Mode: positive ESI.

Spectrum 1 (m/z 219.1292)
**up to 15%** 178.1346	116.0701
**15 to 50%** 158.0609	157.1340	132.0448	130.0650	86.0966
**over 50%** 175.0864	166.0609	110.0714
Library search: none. No confident formula. Small ions: 157.1340 C8H17N2O+, 86.0966 C5H12N+. Retention time: 0.6 min.

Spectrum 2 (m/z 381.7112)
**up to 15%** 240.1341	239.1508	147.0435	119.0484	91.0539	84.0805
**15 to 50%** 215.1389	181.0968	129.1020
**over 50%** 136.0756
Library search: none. No confident formula. Small ions: 91.0539 C7H7+, 84.0805 C5H10N+. Retention time: 0.6 min.

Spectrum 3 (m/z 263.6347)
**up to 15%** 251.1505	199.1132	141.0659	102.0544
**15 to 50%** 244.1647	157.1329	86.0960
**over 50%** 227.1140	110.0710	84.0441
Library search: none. No confident formula. Retention time: 0.6 min.

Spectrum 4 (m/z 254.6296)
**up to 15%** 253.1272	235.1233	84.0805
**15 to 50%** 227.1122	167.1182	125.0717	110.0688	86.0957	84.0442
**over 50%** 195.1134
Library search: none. No confident formula. Retention time: 0.6 min.

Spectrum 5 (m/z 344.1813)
**up to 15%** 244.1663	228.1048	183.1119 [C9H15N2O2+]	110.0723	84.0806 [C5H10N+]
**15 to 50%** 247.1284 [C10H19N2O5+ (loss of C5H7NO)]	229.1175 [C10H17N2O4+]
**over 50%** 344.1814 [C15H26N3O6+ precursor]	227.1024 [C10H15N2O4+]	199.1074 [C9H15N2O3+]
[M+H]+ of C15H25N3O6; a weak lead is Pro-Glu-Val, CC(C)C(NC(=O)C(CCC(=O)O)NC(=O)C1CCCN1)C(=O)O or something close to it. Likely class: Carboxylic acids and derivatives. Estimated probability 0.64. Retention time: 0.6 min.
Structure candidates for C15H25N3O6 [M+H]+, most likely first: Pro-Glu-Val, CC(C)C(NC(=O)C(CCC(=O)O)NC(=O)C1CCCN1)C(=O)O: 0.64; other: 0.36

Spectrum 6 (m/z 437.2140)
**up to 15%** 419.2016 [C19H27N6O5+ (loss of H2O)]	207.1139	157.0771	136.0757 [C8H10NO+]	129.1010 [C6H13N2O+]	86.0966 [C5H12N+]
**15 to 50%** 203.1023	156.0764 [C6H10N3O2+]	110.0705 [C5H8N3+]
**over 50%** 437.2152 [C19H29N6O6+ precursor]
Likely formula C19H30N6O7 ([M+H-H2O]+, ion C19H29N6O6+). Likely class: Polypeptides. A better scan would help confirm this. Estimated probability 0.86. Retention time: 0.7 min.
Structure candidates for C19H30N6O7 [M+H-H2O]+, most likely first: CCC(C)C(NC(=O)CNC(=O)C(N)CCC(=O)O)C(=O)NC(Cc1cnc[nH]1)C(=O)O (in silico): 0.11; other: 0.89

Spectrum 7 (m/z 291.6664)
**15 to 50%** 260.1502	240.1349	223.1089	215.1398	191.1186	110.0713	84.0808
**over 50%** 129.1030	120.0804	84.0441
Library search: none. No confident formula. Small ions: 84.0808 C5H10N+, 84.0441 C4H6NO+. Retention time: 0.7 min.

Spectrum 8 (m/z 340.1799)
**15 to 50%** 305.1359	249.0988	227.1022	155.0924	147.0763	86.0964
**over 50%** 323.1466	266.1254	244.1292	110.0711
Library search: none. No confident formula. Small ions: 86.0964 C5H12N+. Retention time: 0.7 min.

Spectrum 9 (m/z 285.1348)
**up to 15%** 257.1401 [C14H17N4O+ (loss of CO)]	212.1181 [C13H14N3+ (loss of C2H3NO2)]	166.0601 [C7H8N3O2+]	155.0810 [C7H11N2O2+]	129.1026	127.0861 [C6H11N2O+]	120.0803 [C8H10N+]	116.0703 [C5H10NO2+]
**15 to 50%** 110.0709 [C5H8N3+]
**over 50%** 285.1346 [C15H17N4O2+ precursor]
[M+H]+ of C15H16N4O2; a weak lead is CYCLO(-HIS-PHE), O=C1NC(Cc2cnc[nH]2)C(=O)NC1Cc1ccccc1 or something close to it. Likely class: Carboxylic acids and derivatives. Estimated probability 0.67. Retention time: 0.7 min.
Structure candidates, most likely first: CYCLO(-HIS-PHE), O=C1NC(Cc2cnc[nH]2)C(=O)NC1Cc1ccccc1 as [M+H]+: 0.67; Phe-his, NC(Cc1ccccc1)C(=O)NC(Cc1cnc[nH]1)C(=O)O as [M+H-H2O]+: 0.09; other: 0.24

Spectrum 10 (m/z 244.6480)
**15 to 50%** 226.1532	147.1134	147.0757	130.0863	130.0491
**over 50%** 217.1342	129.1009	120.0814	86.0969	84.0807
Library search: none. No confident formula. Retention time: 0.7 min.

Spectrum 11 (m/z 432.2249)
**up to 15%** 206.0991	189.0750	159.0910 [C10H11N2+]	144.0802 [C10H10N+]	143.0731	132.0806 [C9H10N+]	118.0646 [C8H8N+]
**15 to 50%** 205.0972 [C11H13N2O2+]	146.0602 [C9H8NO+]
**over 50%** 188.0706 [C11H10NO2+]
[M+H]+ of C21H29N5O5; a weak lead is CC(C)CC(NC(=O)C(N)CC(N)=O)C(=O)NC(Cc1c[nH]c2ccccc12)C(=O)O or something close to it. Likely class: Polypeptides. Estimated probability 0.52. Retention time: 0.8 min.
Structure candidates for C21H29N5O5 [M+H]+, most likely first: CC(C)CC(NC(=O)C(N)CC(N)=O)C(=O)NC(Cc1c[nH]c2ccccc12)C(=O)O: 0.23; CCC(C)C(NC(=O)C(N)CC(N)=O)C(=O)NC(Cc1c[nH]c2ccccc12)C(=O)O: 0.07; other: 0.70

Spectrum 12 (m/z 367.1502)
**15 to 50%** 332.1143 [C17H18NO6+ (loss of H2O + NH3)]	276.1241 [C15H18NO4+ (loss of C2H5NO3)]	156.0809 [C11H10N+]	144.0797 [C10H10N+]	130.0651 [C9H8N+]	118.0647 [C8H8N+]
**over 50%** 349.1402 [C17H21N2O6+ (loss of H2O)]	229.0969 [C13H13N2O2+]	188.0705 [C11H10NO2+]	146.0592 [C9H8NO+]
[M+H]+ of C17H22N2O7; best candidate, uncertain: 1-beta-D-Glucopyranosyl-L-tryptophan, NC(Cc1cn(C2OC(CO)C(O)C(O)C2O)c2ccccc12)C(=O)O. Likely class: Nucleoside and nucleotide analogues. Estimated probability 0.69. Retention time: 0.8 min.
Structure candidates for C17H22N2O7 [M+H]+, most likely first: 1-beta-D-Glucopyranosyl-L-tryptophan, NC(Cc1cn(C2OC(CO)C(O)C(O)C2O)c2ccccc12)C(=O)O: 0.69; Tryptophan 2-C-mannoside, NC(Cc1c(C2OC(CO)C(O)C(O)C2O)[nH]c2ccccc12)C(=O)O: 0.09; other: 0.22

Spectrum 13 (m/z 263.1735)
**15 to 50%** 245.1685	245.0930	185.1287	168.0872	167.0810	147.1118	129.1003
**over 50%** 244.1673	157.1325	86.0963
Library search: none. No confident formula. Small ions: 147.1118 C6H15N2O2+, 86.0963 C5H12N+. Retention time: 0.9 min.

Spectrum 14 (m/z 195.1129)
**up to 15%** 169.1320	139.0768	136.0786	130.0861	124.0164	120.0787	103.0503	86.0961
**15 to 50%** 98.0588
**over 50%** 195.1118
Tentative composition C10H15N2O2+. Retention time: 0.9 min.

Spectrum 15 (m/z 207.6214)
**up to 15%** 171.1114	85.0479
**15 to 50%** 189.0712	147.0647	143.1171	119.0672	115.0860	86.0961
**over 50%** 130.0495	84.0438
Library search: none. No confident formula. Retention time: 1.0 min.

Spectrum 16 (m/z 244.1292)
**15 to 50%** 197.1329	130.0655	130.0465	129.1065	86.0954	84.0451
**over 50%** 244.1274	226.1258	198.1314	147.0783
Tentative composition C10H18N3O4+. Possibly formed in the source. Much of the strong signal is not assigned to this ion. Retention time: 1.0 min.

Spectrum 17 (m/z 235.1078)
**up to 15%** 208.1107	189.1035	162.0898 [C10H12NO+ (loss of C2H3NO2)]	144.0798 [C10H10N+ (loss of C2H5NO3)]	105.0737	91.0533 [C7H7+]
**15 to 50%** 121.0832
**over 50%** 235.1078 [C12H15N2O3+ precursor]	207.1128 [C11H15N2O2+ (loss of CO)]	120.0799 [C8H10N+]
[M+H]+ of C12H14N2O3; a weak lead is CYCLO(-PHE-SER), O=C1NC(Cc2ccccc2)C(=O)NC1CO or something close to it. Likely class: Carboxylic acids and derivatives. Estimated probability 0.59. Retention time: 1.0 min.
Structure candidates, most likely first: CYCLO(-PHE-SER), O=C1NC(Cc2ccccc2)C(=O)NC1CO as [M+H]+: 0.59; Ser-phe, NC(CO)C(=O)NC(Cc1ccccc1)C(=O)O as [M+H-H2O]+: 0.06; other: 0.35

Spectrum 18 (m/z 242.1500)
**up to 15%** 242.1498 [C11H20N3O3+ precursor]	226.1253	198.1311	147.0758	87.0988
**15 to 50%** 129.0656 [C5H9N2O2+]	84.0444 [C4H6NO+]
**over 50%** 225.1235 [C11H17N2O3+ (loss of NH3)]	197.1289 [C10H17N2O2+ (loss of CH3NO)]	86.0962 [C5H12N+]
[M+H]+ of C11H19N3O3; a weak lead is CC(C)CC1NC(=O)C(CCC(N)=O)NC1=O or something close to it. Likely class: Carboxylic acids and derivatives. Estimated probability 0.63. Retention time: 1.0 min.
Structure candidates for C11H19N3O3 [M+H]+, most likely first: CC(C)CC1NC(=O)C(CCC(N)=O)NC1=O: 0.63; 3-(5-butan-2-yl-3,6-dioxopiperazin-2-yl)propanamide, CCC(C)C1NC(=O)C(CCC(N)=O)NC1=O (in silico): 0.03; other: 0.34

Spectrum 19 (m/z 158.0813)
**up to 15%** 130.0846 [C6H12NO2+ (loss of CO)]	130.0539	85.0475
**over 50%** 158.0808 [C7H12NO3+ precursor]	84.0445 [C4H6NO+ (loss of C3H6O2)]
Likely formula C7H11NO3 ([M+H]+, ion C7H12NO3+). Estimated probability 0.71. Retention time: 1.0 min.
Structure candidates for C7H11NO3 [M+H]+, most likely first: ethyl (2R)-5-hydroxy-3,4-dihydro-2H-pyrrole-2-carboxylate, CCOC(=O)C1CCC(=O)N1: 0.13; other: 0.87

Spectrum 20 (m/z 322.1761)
**up to 15%** 322.1797	248.1465	224.1096	220.1521	121.0834
**15 to 50%** 247.1438 [C14H19N2O2+ (loss of C2H5NO2)]
**over 50%** 223.1076 [C11H15N2O3+ (loss of C5H9NO)]	219.1489 [C13H19N2O+]	120.0802 [C8H10N+]
Likely Val-Phe-Gly, CC(C)C(N)C(=O)NC(Cc1ccccc1)C(=O)NCC(=O)O or a close isomer (C16H23N3O4, [M+H]+). Likely class: Polypeptides. Estimated probability 0.79. Retention time: 1.1 min.
Structure candidates for C16H23N3O4 [M+H]+, most likely first: Val-Phe-Gly, CC(C)C(N)C(=O)NC(Cc1ccccc1)C(=O)NCC(=O)O: 0.79; other: 0.21

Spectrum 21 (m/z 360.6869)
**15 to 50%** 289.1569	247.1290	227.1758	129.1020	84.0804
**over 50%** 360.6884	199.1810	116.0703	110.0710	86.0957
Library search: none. No confident formula. Small ions: 116.0703 C5H10NO2+, 86.0957 C5H12N+, 84.0804 C5H10N+. Retention time: 1.1 min.

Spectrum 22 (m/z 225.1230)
**up to 15%** 159.0888	141.1021 [C7H13N2O+ (loss of C4H4O2)]
**15 to 50%** 136.0713	121.0840	84.0457
**over 50%** 225.1237 [C11H17N2O3+ precursor]	197.1286 [C10H17N2O2+ (loss of CO)]	161.1045	134.0958 [C9H12N+ (loss of C2H5NO3)]	86.0961 [C5H12N+]
Likely formula C11H16N2O3 ([M+H]+, ion C11H17N2O3+). Estimated probability 0.80. Retention time: 1.1 min.
Structure candidates, most likely first: Pyroglutamylleucine, CC(C)CC(NC(=O)C1CCC(=O)N1)C(=O)O as [M+H-H2O]+: 0.13; CN(CC(C)(C)O)C(=O)c1ncccc1O as [M+H]+: 0.04; other: 0.83

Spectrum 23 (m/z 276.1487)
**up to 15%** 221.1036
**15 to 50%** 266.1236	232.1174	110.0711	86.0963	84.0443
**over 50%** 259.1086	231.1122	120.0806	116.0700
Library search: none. No confident formula. Small ions: 120.0806 C8H10N+, 116.0700 C5H10NO2+, 86.0963 C5H12N+, 84.0443 C4H6NO+. Retention time: 1.2 min.

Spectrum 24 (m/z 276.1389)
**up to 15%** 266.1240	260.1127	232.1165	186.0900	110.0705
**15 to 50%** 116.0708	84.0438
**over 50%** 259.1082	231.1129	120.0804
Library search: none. No confident formula. Small ions: 116.0708 C5H10NO2+, 84.0438 C4H6NO+. Retention time: 1.2 min.

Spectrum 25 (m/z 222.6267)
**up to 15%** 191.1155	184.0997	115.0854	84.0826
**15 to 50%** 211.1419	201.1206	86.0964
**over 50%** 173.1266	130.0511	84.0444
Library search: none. No confident formula. Retention time: 1.2 min.

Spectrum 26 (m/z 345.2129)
**up to 15%** 343.1878	120.0825
**15 to 50%** 270.1809 [C13H24N3O3+ (loss of C2H5NO2)]	247.1099	232.1301	171.1130 [C8H15N2O2+]	157.0971 [C7H13N2O2+]
**over 50%** 175.1062 [C7H15N2O3+]	129.1018 [C6H13N2O+]	86.0955 [C5H12N+]
Tentative composition C15H29N4O5+. Estimated probability 0.79. Retention time: 1.2 min.

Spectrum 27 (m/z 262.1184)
**15 to 50%** 216.1146	205.0974 [C11H13N2O2+ (loss of C2H3NO)]	157.1324	156.0763 [C6H10N3O2+]	146.0611	132.0797 [C9H10N+]	130.0641 [C9H8N+]	118.0649 [C8H8N+]	86.0955 [C5H12N+]
**over 50%** 188.0712 [C11H10NO2+ (loss of C2H6N2O)]
[M+H]+ of C13H15N3O3; a weak lead is Glycyl-tryptophan, NCC(=O)NC(Cc1c[nH]c2ccccc12)C(=O)O or something close to it. Likely class: Carboxylic acids and derivatives. Estimated probability 0.67. Retention time: 1.2 min.
Structure candidates for C13H15N3O3 [M+H]+, most likely first: Glycyl-tryptophan, NCC(=O)NC(Cc1c[nH]c2ccccc12)C(=O)O: 0.67; other: 0.33

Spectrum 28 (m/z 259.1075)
**15 to 50%** 231.1128 [C13H15N2O2+ (loss of CO)]	205.0966 [C11H13N2O2+ (loss of C3H2O)]	156.0775	146.0592 [C9H8NO+]	132.0797 [C9H10N+]	118.0656 [C8H8N+]	86.0951	84.0446 [C4H6NO+]
**over 50%** 188.0703 [C11H10NO2+ (loss of C3H5NO)]	120.0804 [C8H10N+]
Tentative composition C14H15N2O3+. Estimated probability 0.64. Retention time: 1.2 min.

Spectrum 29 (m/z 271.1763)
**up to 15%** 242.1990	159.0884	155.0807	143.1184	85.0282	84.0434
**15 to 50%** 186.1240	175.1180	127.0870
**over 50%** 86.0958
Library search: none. Formula candidates: C12H23N4O3+, score 0.29. Small ions: 143.1184 C7H15N2O+, 127.0870 C6H11N2O+, 86.0958 C5H12N+. Retention time: 1.2 min.

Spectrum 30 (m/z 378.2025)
**up to 15%** 279.1343 [C14H19N2O4+ (loss of C5H9NO)]	236.1471	137.0792	119.0500 [C8H7O+]	117.0730	91.0542
**15 to 50%** 263.1381 [C14H19N2O3+]
**over 50%** 235.1435 [C13H19N2O2+]	136.0757 [C8H10NO+]	116.0703 [C5H10NO2+]
Likely Tyr-Val-Pro, CC(C)C(NC(=O)C(N)Cc1ccc(O)cc1)C(=O)N1CCCC1C(=O)O or a close isomer (C19H27N3O5, [M+H]+). Likely class: Carboxylic acids and derivatives. Estimated probability 0.70. Retention time: 1.2 min.
Structure candidates for C19H27N3O5 [M+H]+, most likely first: Tyr-Val-Pro, CC(C)C(NC(=O)C(N)Cc1ccc(O)cc1)C(=O)N1CCCC1C(=O)O: 0.70; Val-Tyr-Pro, CC(C)C(N)C(=O)NC(Cc1ccc(O)cc1)C(=O)N1CCCC1C(=O)O: 0.12; other: 0.18

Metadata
Organism listed for the study: Homo sapiens
Acquired on: maXis
Material: culture supernatant
Method: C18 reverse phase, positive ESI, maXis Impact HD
Strain: Staphylococcus lugdunensis M23590
Extract: SPE, 100% methanol elution
Setting: aerobic
Medium: tryptic soy broth
Data set: HMP cultures full set
Accession: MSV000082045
